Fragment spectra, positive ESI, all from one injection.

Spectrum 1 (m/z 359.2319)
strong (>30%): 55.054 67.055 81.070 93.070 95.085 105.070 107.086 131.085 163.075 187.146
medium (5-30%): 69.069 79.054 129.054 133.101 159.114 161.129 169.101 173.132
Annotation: Candidate ion formulas, none certain: C21H31N2O3+ 0.52. If right, neutral C21H30N2O3, [M+H]+. If C21H31N2O3+: main product ions: 173.132 C13H17+, 169.101 C13H13+, 163.075 C10H11O2+, 161.129 C7H17N2O2+, 159.114 C7H15N2O2+, 133.101 C10H13+, 131.085 C10H11+, 129.054 C6H9O3+, 107.086 C8H11+, 105.070 C8H9+, 95.085 C7H11+, 93.070 C7H9+, 81.070 C6H9+, 79.054 C6H7+, 69.069 C5H9+, 67.055 C5H7+, 55.054 C4H7+.

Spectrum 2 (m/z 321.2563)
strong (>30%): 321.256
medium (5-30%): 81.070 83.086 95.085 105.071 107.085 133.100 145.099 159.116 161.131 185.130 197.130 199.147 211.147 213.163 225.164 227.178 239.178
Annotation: Possibly a dimer of the ion at 161.131. Low-mass fragments fit 159.116 C12H15+, 107.085 C8H11+, 105.071 C8H9+, 95.085 C7H11+, 83.086 C6H11+, 81.070 C6H9+.

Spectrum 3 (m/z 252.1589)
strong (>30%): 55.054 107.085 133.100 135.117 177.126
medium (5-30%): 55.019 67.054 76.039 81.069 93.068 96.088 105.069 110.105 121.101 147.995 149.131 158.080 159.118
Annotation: Likely formula C14H21NO3 ([M+H]+, ion C14H22NO3+). (p = 0.71).
Annotated peaks: m/z 55.019 C3H3O+; m/z 55.054 C4H7+; m/z 67.054 C5H7+; m/z 76.039 C2H6NO2+; m/z 81.069 C6H9+; m/z 105.069 C8H9+; m/z 107.085 C8H11+; m/z 121.101 C9H13+; m/z 133.100 C10H13+; m/z 135.117 C10H15+; m/z 158.080 C7H12NO3+ (loss of C7H10); m/z 177.126 C12H17O+ (loss of C2H5NO2)

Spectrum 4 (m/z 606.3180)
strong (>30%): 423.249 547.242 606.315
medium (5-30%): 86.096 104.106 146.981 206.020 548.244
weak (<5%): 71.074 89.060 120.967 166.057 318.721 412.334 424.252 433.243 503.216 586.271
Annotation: Tentative composition C30H50NNaO8P+. Likely class: Glycerophospholipids. This scan alone may not settle the call. (p = 0.69).
Annotated peaks: m/z 86.096 C5H12N+; m/z 104.106 C5H14NO+; m/z 146.981 C2H5NaO4P+; m/z 547.242 C27H41NaO8P+ (loss of C3H9N); m/z 606.315 C30H50NNaO8P+ precursor

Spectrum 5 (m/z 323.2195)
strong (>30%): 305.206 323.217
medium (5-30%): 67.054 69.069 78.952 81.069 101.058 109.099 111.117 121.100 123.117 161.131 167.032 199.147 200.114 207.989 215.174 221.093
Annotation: Low-mass fragments fit 123.117 C9H15+, 111.117 C8H15+, 81.069 C6H9+, 69.069 C5H9+, 67.054 C5H7+.

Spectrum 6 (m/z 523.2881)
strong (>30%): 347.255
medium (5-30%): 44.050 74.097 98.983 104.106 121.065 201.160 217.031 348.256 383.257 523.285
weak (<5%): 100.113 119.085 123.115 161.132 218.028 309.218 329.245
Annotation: Precursor loses C6H8O6 to 347.255. Low-mass fragments fit 104.106 C5H14NO+, 74.097 C4H12N+, 44.050 C2H6N+.

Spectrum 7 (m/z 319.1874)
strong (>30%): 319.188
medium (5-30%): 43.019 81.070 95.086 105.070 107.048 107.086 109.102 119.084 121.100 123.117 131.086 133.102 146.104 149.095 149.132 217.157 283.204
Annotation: Tentative composition C17H28NaO4+. This ion alone may not settle the call. (p = 0.64).
Annotated peaks: m/z 81.070 C6H9+; m/z 95.086 C7H11+; m/z 105.070 C8H9+; m/z 107.048 C7H7O+; m/z 107.086 C8H11+; m/z 109.102 C8H13+; m/z 119.084 C9H11+; m/z 121.100 C9H13+; m/z 123.117 C9H15+; m/z 131.086 C10H11+; m/z 133.102 C10H13+; m/z 149.095 C10H13O+; m/z 149.132 C11H17+; m/z 319.188 C17H28NaO4+ precursor

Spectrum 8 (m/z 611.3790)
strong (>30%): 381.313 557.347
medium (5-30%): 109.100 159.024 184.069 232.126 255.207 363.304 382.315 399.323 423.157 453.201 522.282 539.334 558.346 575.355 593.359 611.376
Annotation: Likely formula C33H54O10 ([M+H]+, ion C33H55O10+). Likely class: Steroids and steroid derivatives. (p = 0.73).
Annotated peaks: m/z 109.100 C8H13+; m/z 381.313 C27H41O+; m/z 399.323 C27H43O2+; m/z 539.334 C33H47O6+ (loss of H8O4); m/z 557.347 C33H49O7+ (loss of 3 H2O); m/z 575.355 C33H51O8+ (loss of 2 H2O); m/z 611.376 C33H55O10+ precursor

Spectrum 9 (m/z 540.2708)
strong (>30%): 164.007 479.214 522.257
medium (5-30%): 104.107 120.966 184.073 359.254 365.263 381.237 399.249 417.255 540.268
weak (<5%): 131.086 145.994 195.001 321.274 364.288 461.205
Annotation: Precursor loses C2H8NO4P to 399.249. Low-mass fragments fit 104.107 C5H14NO+. Often a marker: 104.107 (choline); isomers are possible. Candidate ion formulas, none certain: C26H44ClNNaO7+ 0.13.

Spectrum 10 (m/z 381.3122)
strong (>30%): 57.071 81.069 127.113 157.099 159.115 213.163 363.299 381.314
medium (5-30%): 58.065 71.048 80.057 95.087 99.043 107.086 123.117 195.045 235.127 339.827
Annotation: Precursor loses H2O to 363.299. Low-mass fragments fit 127.113 C8H15O+, 123.117 C9H15+, 107.086 C8H11+, 58.065 C3H8N+, 57.071 C4H9+.

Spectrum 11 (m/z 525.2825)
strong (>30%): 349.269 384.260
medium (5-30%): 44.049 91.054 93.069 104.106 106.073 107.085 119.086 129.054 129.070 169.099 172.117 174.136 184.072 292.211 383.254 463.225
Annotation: Low-mass fragments fit 129.070 C10H9+, 119.086 C9H11+, 107.085 C8H11+, 104.106 C5H14NO+, 44.049 C2H6N+.

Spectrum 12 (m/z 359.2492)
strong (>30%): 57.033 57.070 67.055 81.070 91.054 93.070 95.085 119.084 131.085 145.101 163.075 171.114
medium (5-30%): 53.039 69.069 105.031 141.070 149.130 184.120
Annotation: Low-mass fragments fit 145.101 C11H13+, 141.070 C11H9+, 95.085 C7H11+, 93.070 C7H9+, 91.054 C7H7+, 81.070 C6H9+, 69.069 C5H9+, 67.055 C5H7+, 57.070 C4H9+, 57.033 C3H5O+, 53.039 C4H5+. Often a marker: 91.054 (benzyl or tropylium); isomers are possible.

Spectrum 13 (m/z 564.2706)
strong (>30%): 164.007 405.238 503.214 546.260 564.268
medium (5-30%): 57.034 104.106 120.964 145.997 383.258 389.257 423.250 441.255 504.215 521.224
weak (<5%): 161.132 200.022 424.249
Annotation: Precursor loses H2O to 546.260, C2H8NO4P to 423.250. Low-mass fragments fit 104.106 C5H14NO+, 57.034 C3H5O+. Candidate ion formulas, none certain: C31H38N3O7+ 0.14.

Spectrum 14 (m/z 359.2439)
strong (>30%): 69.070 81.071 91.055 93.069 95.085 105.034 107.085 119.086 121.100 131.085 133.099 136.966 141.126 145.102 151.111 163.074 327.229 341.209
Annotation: Low-mass fragments fit 145.102 C11H13+, 131.085 C10H11+, 119.086 C9H11+, 107.085 C8H11+, 95.085 C7H11+, 91.055 C7H7+, 81.071 C6H9+, 69.070 C5H9+. Often a marker: 91.055 (benzyl or tropylium); isomers are possible. Candidate ion formulas, none certain: C20H31N4O2+ 0.08.

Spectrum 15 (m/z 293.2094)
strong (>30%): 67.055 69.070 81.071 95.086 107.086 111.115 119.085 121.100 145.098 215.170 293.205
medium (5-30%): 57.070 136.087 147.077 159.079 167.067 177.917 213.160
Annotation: Low-mass fragments fit 119.085 C9H11+, 95.086 C7H11+, 81.071 C6H9+, 69.070 C5H9+, 67.055 C5H7+, 57.070 C4H9+. Candidate ion formulas, none certain: C18H29O3+ 0.45. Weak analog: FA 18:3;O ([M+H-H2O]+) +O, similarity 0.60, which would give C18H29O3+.

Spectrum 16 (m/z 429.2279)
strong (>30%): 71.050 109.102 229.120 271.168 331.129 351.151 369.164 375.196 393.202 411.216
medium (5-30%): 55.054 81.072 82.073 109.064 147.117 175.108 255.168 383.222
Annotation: Tentative composition C25H33O6+.

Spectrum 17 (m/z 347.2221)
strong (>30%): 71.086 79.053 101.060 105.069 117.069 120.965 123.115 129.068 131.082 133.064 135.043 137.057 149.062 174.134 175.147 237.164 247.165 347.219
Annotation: Composition C21H31O4+; not identified further. Much of the strong signal is not assigned to this ion.

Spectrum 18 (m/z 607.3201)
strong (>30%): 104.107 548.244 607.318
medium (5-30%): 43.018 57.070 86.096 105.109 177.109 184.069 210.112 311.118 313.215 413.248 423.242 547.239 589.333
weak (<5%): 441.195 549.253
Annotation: Precursor loses C3H9N to 548.244. Low-mass fragments fit 104.107 C5H14NO+, 86.096 C5H12N+, 57.070 C4H9+, 43.018 C2H3O+. Often a marker: 104.107 (choline); isomers are possible.

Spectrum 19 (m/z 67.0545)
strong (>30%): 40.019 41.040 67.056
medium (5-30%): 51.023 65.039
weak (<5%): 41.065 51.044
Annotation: Tentative composition C5H7+. (p = 0.89).
Annotated peaks: m/z 41.040 C3H5+ (loss of C2H2); m/z 51.023 C4H3+ (loss of CH4)

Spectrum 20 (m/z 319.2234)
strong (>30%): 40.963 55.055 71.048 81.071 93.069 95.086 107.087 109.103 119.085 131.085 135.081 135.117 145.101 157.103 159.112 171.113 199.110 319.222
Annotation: Low-mass fragments fit 135.117 C10H15+, 95.086 C7H11+, 81.071 C6H9+, 55.055 C4H7+. Candidate ion formulas, none certain: C15H31N2O5+ 0.29; C18H32NaO3+ 0.08. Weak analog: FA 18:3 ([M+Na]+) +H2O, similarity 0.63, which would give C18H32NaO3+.

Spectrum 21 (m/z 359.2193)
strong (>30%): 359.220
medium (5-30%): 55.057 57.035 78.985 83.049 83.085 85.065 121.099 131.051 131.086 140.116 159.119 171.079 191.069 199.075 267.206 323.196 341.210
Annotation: Tentative composition C22H31O4+.

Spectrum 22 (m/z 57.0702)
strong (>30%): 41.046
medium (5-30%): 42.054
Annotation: Composition C4H9+; not identified further. Possibly formed in the source.

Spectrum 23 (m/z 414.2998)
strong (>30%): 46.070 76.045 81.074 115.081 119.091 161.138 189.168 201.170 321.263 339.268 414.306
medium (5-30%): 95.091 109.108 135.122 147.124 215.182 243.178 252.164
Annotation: Precursor loses C2H5NO2 to 339.268. Low-mass fragments fit 147.124 C5H15N4O+.

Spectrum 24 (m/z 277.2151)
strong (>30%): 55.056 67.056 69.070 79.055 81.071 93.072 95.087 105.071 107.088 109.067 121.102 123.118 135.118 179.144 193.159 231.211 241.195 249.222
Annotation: Precursor loses 2 H2O to 241.195, CH2O2 to 231.211. Low-mass fragments fit 135.118 C10H15+, 121.102 C9H13+, 79.055 C6H7+, 69.070 C5H9+.

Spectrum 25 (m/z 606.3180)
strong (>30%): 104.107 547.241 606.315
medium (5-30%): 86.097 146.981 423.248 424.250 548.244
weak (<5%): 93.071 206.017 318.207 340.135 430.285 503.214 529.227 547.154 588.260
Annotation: Precursor loses C3H9N to 547.241. Low-mass fragments fit 104.107 C5H14NO+, 86.097 C5H12N+. Often a marker: 104.107 (choline), 86.097 (leucine or isoleucine immonium); isomers are possible.

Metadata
Species: Homo sapiens
Instrument: 6545 Q-TOF LC/MS
Study: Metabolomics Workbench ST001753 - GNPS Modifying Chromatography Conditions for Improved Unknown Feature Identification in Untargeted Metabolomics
